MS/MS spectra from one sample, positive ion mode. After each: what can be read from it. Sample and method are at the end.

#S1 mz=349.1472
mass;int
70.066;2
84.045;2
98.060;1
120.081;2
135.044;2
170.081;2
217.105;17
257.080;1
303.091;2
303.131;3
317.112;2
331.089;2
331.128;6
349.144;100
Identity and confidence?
Losses from the precursor: C5H8O4 to 217.105. Low-mass fragments fit 120.081 C8H10N+, 98.060 C5H8NO+, 84.045 C4H6NO+, 70.066 C4H8N+. No formula scored well. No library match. RT 146 s.

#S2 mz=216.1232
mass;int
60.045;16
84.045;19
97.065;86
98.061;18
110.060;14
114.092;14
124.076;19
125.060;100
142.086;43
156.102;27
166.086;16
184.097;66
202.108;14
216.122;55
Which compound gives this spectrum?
Losses from the precursor: CH4O to 184.097, C2H4O2 to 156.102, C3H9NO2 to 125.060. Low-mass fragments fit 156.102 C8H14NO2+, 142.086 C7H12NO2+, 125.060 C7H9O2+, 124.076 C7H10NO+, 114.092 C6H12NO+, 110.060 C6H8NO+, 98.061 C5H8NO+, 97.065 C6H9O+, 84.045 C4H6NO+. Possible markers: 84.045 (glutamate or glutamine fragment). No formula scored well. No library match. RT 159 s.

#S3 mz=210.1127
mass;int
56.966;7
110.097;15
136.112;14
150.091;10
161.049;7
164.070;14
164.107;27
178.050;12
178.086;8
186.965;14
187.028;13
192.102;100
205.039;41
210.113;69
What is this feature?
Likely formula C11H15NO3 ([M+H]+, ion C11H16NO3+). RT 154 s.
Peaks: 210.113 precursor; 192.102 C11H14NO2+ (H2O lost); 178.086 C10H12NO2+ (CH4O lost); 164.107 C10H14NO+ (CH2O2 lost); 164.070 C9H10NO2+ (C2H6O lost); 150.091 C9H12NO+ (C2H4O2 lost); 136.112 C9H14N+ (C2H2O3 lost); 110.097 C7H12N+

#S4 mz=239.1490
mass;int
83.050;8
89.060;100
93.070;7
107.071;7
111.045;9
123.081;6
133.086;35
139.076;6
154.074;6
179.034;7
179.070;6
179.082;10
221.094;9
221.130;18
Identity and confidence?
Tentative formulas, best first: C10H23O6+ (score 0.52, explains 61%). Top candidate: [M+H]+ of C10H22O6. If C10H23O6+: assigned ions: 139.076 C8H11O2+, 133.086 C6H13O3+, 123.081 C8H11O+, 111.045 C6H7O2+, 107.071 C4H11O3+, 93.070 C7H9+, 89.060 C4H9O2+, 83.050 C5H7O+. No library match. RT 157 s.

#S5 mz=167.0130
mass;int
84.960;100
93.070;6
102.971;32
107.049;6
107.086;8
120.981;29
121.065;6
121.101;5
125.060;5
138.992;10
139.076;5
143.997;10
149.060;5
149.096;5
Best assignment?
Reads as inorganic or metal-containing ion. RT 150 s.

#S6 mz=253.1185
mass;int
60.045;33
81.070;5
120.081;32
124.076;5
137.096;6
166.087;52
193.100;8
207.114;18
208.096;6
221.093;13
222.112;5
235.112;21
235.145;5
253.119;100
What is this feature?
Tentatively Ser-phe, NC(CO)C(=O)NC(Cc1ccccc1)C(=O)O or a related isomer (C12H16N2O4, [M+H]+). Likely class: Carboxylic acids and derivatives. RT 144 s.
Peaks: 253.119 precursor; 221.093 C11H13N2O3+ (CH4O lost); 207.114 C11H15N2O2+ (CH2O2 lost); 166.087 C9H12NO2+ (C3H5NO2 lost); 137.096 C9H13O+; 124.076 C7H10NO+; 120.081 C8H10N+; 81.070 C6H9+; 60.045 C2H6NO+
Possible structures for C12H16N2O4 [M+H]+ (probability): Ser-phe, NC(CO)C(=O)NC(Cc1ccccc1)C(=O)O: 62%; something else: 38%

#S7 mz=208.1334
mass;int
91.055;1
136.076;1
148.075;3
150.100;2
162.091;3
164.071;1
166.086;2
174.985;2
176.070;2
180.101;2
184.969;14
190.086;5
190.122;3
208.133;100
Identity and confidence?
Ion formula probably C12H18NO2+. RT 148 s.

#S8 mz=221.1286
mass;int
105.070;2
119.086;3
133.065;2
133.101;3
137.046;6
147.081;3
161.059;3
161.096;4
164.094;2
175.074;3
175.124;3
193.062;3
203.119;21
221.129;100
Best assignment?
Likely formula C12H16N2O2 ([M+H]+, ion C12H17N2O2+). A better scan would help confirm this. RT 155 s.
Peaks: 221.129 precursor; 203.119 C12H15N2O+ (H2O lost); 175.124 C11H15N2+ (CH2O2 lost); 164.094 C9H12N2O+•; 161.096 C11H13O+ (CH4N2O lost); 161.059 C10H9O2+ (C2H8N2 lost); 147.081 C10H11O+ (C2H6N2O lost); 133.101 C10H13+ (C2H4N2O2 lost); 133.065 C9H9O+ (C3H8N2O lost); 119.086 C9H11+; 105.070 C8H9+

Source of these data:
Source given for the study: dissolved organic matter
MS platform: Q Exactive Plus
Study design: An interlaboratory study of dissolved organic matter (DOM) analysed by LC-MS/MS. Sample types appear to include a DOM extract (A), dilutions or mixtures with M (A5M, A15M, A45M), M alone, and a solid-phase extraction blank. Triplicate injections per sample.
Preparation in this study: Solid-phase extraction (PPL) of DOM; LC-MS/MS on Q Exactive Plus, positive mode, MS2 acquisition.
Material: dissolved organic matter, PPL extract
Project: NIOZ data for DOM interlaboratory study
